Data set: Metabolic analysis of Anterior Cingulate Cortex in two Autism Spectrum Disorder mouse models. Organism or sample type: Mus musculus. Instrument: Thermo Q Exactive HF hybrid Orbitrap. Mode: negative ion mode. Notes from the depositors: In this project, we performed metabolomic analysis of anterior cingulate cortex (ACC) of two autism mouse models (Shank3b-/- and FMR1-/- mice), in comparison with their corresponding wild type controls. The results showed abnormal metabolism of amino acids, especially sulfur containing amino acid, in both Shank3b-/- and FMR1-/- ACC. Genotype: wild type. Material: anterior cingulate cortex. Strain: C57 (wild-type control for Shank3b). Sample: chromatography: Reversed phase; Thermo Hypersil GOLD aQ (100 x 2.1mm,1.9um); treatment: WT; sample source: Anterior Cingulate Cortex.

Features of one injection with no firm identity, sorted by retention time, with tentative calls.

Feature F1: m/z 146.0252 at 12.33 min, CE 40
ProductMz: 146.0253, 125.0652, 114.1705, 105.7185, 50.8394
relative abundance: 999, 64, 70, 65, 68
Tentative composition C8H4NO2-. A better scan would help confirm this.

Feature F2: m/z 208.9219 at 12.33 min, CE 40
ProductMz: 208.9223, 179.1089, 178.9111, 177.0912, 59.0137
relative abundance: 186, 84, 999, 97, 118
Reads as inorganic or metal-containing ion. A better scan would help confirm this. (p = 0.78) The spectrum may be mixed.

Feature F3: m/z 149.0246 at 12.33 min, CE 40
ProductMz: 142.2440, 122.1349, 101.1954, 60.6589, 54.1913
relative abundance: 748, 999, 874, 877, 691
Tentative composition C8H5O3-. A better scan would help confirm this. Some main peaks are unassigned, so the spectrum may be mixed.

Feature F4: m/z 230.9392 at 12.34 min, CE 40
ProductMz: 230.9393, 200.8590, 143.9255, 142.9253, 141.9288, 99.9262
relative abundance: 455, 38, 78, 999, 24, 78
Reads as inorganic or metal-containing ion. (p = 0.80)

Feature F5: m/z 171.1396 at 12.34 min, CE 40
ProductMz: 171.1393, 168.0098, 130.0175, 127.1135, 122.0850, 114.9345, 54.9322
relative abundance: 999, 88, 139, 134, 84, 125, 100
Tentative composition C10H19O2-. The spectrum may be mixed.

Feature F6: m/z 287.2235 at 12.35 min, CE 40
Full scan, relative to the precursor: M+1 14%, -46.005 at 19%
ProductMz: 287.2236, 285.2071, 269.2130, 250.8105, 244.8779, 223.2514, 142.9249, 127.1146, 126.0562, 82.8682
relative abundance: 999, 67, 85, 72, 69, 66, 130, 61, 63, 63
Tentative composition C16H31O4-.

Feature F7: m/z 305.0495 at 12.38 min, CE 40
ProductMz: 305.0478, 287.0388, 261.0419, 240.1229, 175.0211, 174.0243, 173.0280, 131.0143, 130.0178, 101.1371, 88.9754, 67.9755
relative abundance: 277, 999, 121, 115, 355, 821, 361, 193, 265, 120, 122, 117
Mass differences fit H2O to 287.0388. Tentative formulas, best first: C18H10ClN2O- (60% of fragment height). If right, neutral C18H11ClN2O, [M-H]-.

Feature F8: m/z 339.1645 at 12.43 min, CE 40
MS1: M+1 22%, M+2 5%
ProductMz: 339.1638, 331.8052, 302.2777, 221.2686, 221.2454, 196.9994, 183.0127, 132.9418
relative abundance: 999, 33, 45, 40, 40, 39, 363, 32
Tentative formulas, best first: C18H27O4S- (34% of fragment height).

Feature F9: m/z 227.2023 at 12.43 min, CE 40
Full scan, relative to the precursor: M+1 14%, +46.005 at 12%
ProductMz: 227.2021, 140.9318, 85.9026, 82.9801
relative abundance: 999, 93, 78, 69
The ion is C14H27O2-.

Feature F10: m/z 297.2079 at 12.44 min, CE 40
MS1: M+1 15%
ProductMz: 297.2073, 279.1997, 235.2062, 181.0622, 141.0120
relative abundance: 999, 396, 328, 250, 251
Tentative composition C17H29O4-. A better scan would help confirm this.

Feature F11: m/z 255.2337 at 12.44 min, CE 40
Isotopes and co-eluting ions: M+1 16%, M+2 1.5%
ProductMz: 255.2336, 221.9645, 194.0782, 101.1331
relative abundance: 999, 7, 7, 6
The ion is C16H31O2-.

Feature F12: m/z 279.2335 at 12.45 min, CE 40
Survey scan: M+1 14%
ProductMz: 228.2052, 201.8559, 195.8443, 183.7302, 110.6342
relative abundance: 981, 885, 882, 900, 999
Tentative composition C18H31O2-. Some main peaks are unassigned, so the spectrum may be mixed.

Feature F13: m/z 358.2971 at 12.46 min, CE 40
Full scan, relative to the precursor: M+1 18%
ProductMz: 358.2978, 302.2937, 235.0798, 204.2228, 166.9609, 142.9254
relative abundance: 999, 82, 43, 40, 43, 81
Tentative composition C20H40NO4-. A better scan would help confirm this.

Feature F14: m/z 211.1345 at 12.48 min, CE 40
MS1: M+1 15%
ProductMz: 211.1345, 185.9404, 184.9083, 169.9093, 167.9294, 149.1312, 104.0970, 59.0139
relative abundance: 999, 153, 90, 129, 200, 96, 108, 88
Tentative composition C12H19O3-. A better scan would help confirm this.

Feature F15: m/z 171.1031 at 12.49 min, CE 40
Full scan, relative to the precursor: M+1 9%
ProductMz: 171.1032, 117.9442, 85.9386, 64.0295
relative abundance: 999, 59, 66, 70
Tentative composition C9H15O3-.
